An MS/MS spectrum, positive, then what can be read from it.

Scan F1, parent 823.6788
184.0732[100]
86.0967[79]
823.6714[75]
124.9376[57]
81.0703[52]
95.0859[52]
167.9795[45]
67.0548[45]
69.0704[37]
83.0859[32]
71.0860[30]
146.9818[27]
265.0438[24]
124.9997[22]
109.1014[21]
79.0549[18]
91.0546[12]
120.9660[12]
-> Fragments with one fitting formula: 109.1014 C8H13+, 95.0859 C7H11+, 91.0546 C7H7+, 86.0967 C5H12N+, 83.0859 C6H11+, 81.0703 C6H9+, 79.0549 C6H7+, 71.0860 C5H11+, 69.0704 C5H9+, 67.0548 C5H7+. Elutes at 5.4 min.

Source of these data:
MS platform: Q Exactive Plus
Run type: blank
Method: C8 reverse phase, positive mode ddMS2, Q Exactive Plus
Study: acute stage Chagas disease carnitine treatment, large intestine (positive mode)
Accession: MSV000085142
